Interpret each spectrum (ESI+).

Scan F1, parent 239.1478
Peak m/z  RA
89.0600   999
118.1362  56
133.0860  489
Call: [M+H]+ of C10H22O6; best candidate, uncertain: pentaethylene glycol, OCCOCCOCCOCCOCCO. It comes off at 309 s.
Structure candidates for C10H22O6 [M+H]+, most likely first: pentaethylene glycol, OCCOCCOCCOCCOCCO: 62% | COCC(O)COCCOCCOCCO: 5% | other: 33%
Fragment ions: 89.0600 C4H9O2+ (loss of C6H14O4) | 133.0860 C6H13O3+ (loss of C4H10O3)

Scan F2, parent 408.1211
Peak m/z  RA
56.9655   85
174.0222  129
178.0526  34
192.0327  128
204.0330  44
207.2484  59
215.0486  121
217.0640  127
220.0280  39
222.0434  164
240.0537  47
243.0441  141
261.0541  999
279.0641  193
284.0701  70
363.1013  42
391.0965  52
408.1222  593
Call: Tentative formulas, best first: C18H22N3O6S+ (score 0.87, explains 91%). If right, neutral C18H21N3O6S, [M+H]+. If C18H22N3O6S+: main product ions: 391.0965 C18H19N2O6S+, 363.1013 C17H19N2O5S+, 284.0701 C11H14N3O4S+, 240.0537 C7H14NO6S+, 222.0434 C7H12NO5S+, 204.0330 C7H10NO4S+, 192.0327 C6H10NO4S+, 174.0222 C6H8NO3S+. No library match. It comes off at 313 s.

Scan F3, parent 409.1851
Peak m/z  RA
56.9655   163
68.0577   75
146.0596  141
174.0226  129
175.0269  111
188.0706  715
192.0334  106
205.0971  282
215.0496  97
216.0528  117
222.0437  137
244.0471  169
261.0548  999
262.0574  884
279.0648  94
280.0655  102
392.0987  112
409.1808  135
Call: [2M+H]+ of C11H12N2O2; best candidate, uncertain: Tryptophan, NC(Cc1c[nH]c2ccccc12)C(=O)O. Another ion of the same compound would help confirm this. It comes off at 316 s.
Fragment ions: 146.0596 C9H8NO+ | 175.0269 C9H5NO3+• | 188.0706 C11H10NO2+ | 205.0971 C11H13N2O2+ | 216.0528 C11H8N2O3+• | 244.0471 C12H8N2O4+• | 261.0548 C17H9O3+ (loss of C5H16N4O) | 279.0648 C17H11O4+ (loss of C5H14N4)

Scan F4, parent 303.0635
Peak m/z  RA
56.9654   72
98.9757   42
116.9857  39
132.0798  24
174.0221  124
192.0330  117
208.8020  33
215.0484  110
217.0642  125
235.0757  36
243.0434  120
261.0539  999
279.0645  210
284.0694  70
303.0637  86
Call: Likely calcium adduct ion: CaC13H15N2O4+. It comes off at 319 s.

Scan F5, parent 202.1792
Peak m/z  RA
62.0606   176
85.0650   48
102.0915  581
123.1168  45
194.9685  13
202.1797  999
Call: Tentatively 4-Hydroxy-1-(2-hydroxyethyl)-2,2,6,6-tetramethylpiperidine, CC1(C)CC(O)CC(C)(C)N1CCO or a related isomer (C11H23NO2, [M+H]+). Class: Piperidines. It comes off at 323 s.
Structure candidates for C11H23NO2 [M+H]+, most likely first: 4-Hydroxy-1-(2-hydroxyethyl)-2,2,6,6-tetramethylpiperidine, CC1(C)CC(O)CC(C)(C)N1CCO: 39% | 1-(2-hydroxyethyl)-2,2,5,6-tetramethylpiperidin-4-ol, CC1C(O)CC(C)(C)N(CCO)C1C: 4% | 1-(2-hydroxyethyl)-2,2,5,5-tetramethylpiperidin-4-ol, CC1(C)CN(CCO)C(C)(C)CC1O: 4% | other: 53%
Fragment ions: 62.0606 C2H8NO+ (loss of C9H16O) | 85.0650 C5H9O+ (loss of C6H15NO) | 102.0915 C5H12NO+ (loss of C6H12O) | 123.1168 C9H15+ (loss of C2H9NO2) | 202.1797 C11H24NO2+ (precursor)

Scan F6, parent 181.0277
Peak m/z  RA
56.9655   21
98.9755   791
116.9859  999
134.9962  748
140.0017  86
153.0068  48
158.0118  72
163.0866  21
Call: Likely calcium adduct ion: CaC6H9N2O2+. It comes off at 325 s.

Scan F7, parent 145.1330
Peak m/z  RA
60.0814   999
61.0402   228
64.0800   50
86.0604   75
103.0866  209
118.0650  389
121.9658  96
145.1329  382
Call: Tentatively 1,3-Dipropan-2-ylurea, CC(C)NC(=O)NC(C)C or a related isomer (C7H16N2O, [M+H]+). Class: Organic carbonic acids and derivatives. It comes off at 326 s.
Structure candidates for C7H16N2O [M+H]+, most likely first: 1,3-Dipropan-2-ylurea, CC(C)NC(=O)NC(C)C: 39% | other: 61%
Fragment ions: 60.0814 C3H10N+ (loss of C4H7NO) | 86.0604 C4H8NO+ (loss of C3H9N) | 103.0866 C4H11N2O+ (loss of C3H6) | 145.1329 C7H17N2O+ (precursor)

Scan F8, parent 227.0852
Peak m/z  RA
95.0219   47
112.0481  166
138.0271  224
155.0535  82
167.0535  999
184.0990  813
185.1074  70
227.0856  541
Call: Reads as siloxane background ion. It comes off at 326 s.

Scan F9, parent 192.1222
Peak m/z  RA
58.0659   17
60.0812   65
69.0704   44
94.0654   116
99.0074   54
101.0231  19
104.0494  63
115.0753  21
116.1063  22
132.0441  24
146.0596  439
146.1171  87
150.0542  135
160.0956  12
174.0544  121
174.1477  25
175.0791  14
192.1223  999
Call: Best ion formula, uncertain: C8H18NO4+. This spectrum alone may not be enough to confirm it. It comes off at 329 s.

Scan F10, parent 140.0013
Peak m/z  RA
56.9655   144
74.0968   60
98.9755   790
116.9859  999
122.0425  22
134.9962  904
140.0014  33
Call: Reads as inorganic or metal-containing ion. It comes off at 331 s.

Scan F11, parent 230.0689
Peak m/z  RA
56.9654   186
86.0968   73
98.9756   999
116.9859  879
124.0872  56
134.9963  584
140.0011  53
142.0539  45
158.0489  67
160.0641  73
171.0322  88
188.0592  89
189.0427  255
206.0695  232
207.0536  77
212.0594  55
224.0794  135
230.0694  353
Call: Likely calcium adduct ion: CaC8H16NO4+. It comes off at 331 s.

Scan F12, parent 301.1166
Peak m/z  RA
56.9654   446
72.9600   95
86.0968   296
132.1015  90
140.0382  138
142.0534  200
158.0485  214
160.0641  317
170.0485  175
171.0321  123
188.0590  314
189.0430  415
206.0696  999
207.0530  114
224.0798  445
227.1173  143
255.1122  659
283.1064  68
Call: Neutral losses: CH2O2 to 255.1122, C2H2O3 to 227.1173. Fragments with one fitting formula: 132.1015 C6H14NO2+, 86.0968 C5H12N+. Possible markers: 86.0968 (leucine or isoleucine immonium). No confident formula. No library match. It comes off at 333 s.

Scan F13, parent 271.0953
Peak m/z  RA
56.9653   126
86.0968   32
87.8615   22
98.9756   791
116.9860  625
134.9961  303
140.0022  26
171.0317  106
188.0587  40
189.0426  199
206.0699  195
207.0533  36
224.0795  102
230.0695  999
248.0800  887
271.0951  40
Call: Likely calcium adduct ion: CaC10H19N2O4+. It comes off at 335 s.

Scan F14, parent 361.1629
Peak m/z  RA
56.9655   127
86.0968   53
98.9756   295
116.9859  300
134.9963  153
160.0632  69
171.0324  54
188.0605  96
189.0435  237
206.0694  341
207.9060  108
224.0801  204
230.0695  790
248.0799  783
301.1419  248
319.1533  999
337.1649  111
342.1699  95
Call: Likely calcium adduct ion: CaC14H29N2O6+. It comes off at 335 s.

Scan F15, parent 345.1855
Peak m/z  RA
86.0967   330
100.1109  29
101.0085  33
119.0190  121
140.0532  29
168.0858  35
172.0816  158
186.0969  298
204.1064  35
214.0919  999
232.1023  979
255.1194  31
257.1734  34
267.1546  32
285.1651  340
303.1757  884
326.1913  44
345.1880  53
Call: Neutral losses: C2H2O to 303.1757, C2H4O2 to 285.1651. Fragments with one fitting formula: 86.0967 C5H12N+. Possible markers: 86.0967 (leucine or isoleucine immonium). No confident formula. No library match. It comes off at 335 s.

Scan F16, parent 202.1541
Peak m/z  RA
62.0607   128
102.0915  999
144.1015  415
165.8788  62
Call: Best ion formula, uncertain: C9H20N3O2+. A better scan would help confirm this. It comes off at 338 s.
Fragment ions: 62.0607 C2H8NO+ (loss of C7H12N2O) | 102.0915 C5H12NO+ (loss of C4H8N2O) | 144.1015 C7H14NO2+ (loss of C2H6N2)

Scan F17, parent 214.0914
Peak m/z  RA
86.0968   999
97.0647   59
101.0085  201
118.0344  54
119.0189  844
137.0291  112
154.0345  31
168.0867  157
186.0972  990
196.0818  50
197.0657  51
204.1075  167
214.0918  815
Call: Neutral losses: CO to 186.0972, CH2O2 to 168.0867. Fragments with one fitting formula: 97.0647 C6H9O+, 86.0968 C5H12N+. Possible markers: 86.0968 (leucine or isoleucine immonium). No confident formula. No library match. It comes off at 338 s.

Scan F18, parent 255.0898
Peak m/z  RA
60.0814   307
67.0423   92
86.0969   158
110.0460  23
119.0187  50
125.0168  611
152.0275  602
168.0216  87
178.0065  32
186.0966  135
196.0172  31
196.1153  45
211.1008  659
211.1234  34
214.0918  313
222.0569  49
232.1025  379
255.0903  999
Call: Neutral losses: CO2 to 211.1008. Fragments with one fitting formula: 86.0969 C5H12N+. Possible markers: 86.0969 (leucine or isoleucine immonium). Tentative formulas, best first: C10H15N4O2S+ (score 0.09, explains 48%). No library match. It comes off at 339 s.

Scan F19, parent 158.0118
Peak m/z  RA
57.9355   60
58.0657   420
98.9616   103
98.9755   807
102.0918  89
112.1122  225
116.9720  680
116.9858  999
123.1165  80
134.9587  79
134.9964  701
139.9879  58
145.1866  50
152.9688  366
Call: Reads as inorganic or metal-containing ion. It comes off at 341 s.

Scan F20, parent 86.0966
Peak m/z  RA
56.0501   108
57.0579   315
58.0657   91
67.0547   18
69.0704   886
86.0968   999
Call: Neutral losses: NH3 to 69.0704, C2H4 to 58.0657. Fragments with one fitting formula: 69.0704 C5H9+. No confident formula. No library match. It comes off at 354 s.

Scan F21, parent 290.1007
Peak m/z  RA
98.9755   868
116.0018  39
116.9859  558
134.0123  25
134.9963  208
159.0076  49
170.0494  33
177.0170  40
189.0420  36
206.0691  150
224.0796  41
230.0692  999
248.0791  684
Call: Likely calcium adduct ion: CaC9H20N3O5+. It comes off at 355 s.

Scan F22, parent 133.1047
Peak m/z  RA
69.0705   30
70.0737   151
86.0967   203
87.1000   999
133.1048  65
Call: Ion formula C6H14NO2+; adduct and structure open. What was isolated is the M+1 isotope of that ion. It comes off at 357 s.

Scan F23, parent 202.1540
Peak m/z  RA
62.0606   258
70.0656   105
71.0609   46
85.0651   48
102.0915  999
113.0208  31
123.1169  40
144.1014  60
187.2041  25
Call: Best ion formula, uncertain: C9H20N3O2+. It comes off at 362 s.
Fragment ions: 62.0606 C2H8NO+ (loss of C7H12N2O) | 70.0656 C4H8N+ (loss of C5H12N2O2) | 71.0609 C3H7N2+ (loss of C6H13NO2) | 85.0651 C5H9O+ (loss of C4H11N3O) | 102.0915 C5H12NO+ (loss of C4H8N2O) | 144.1014 C7H14NO2+ (loss of C2H6N2)

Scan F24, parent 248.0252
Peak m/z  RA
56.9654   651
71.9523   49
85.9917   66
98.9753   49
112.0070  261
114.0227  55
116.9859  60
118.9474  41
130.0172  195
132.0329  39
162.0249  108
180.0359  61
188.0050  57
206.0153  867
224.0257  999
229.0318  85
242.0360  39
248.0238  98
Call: Likely calcium adduct ion: CaC7H14NO4S+. It comes off at 363 s.

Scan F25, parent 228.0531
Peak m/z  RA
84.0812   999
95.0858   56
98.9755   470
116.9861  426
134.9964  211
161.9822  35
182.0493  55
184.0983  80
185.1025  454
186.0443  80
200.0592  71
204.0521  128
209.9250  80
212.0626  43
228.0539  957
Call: Fragments with one fitting formula: 95.0858 C7H11+, 84.0812 C5H10N+. Possible markers: 84.0812 (lysine or pipecolate immonium). No confident formula. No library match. It comes off at 363 s.

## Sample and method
Organism or sample type: Homo sapiens
MS platform: Q-Exactive HF
Run details: treatment: before mindfulness training (control); time: before training
Data set: Metabolomic and lipidomic analysis of mindfulness treatment
Tags: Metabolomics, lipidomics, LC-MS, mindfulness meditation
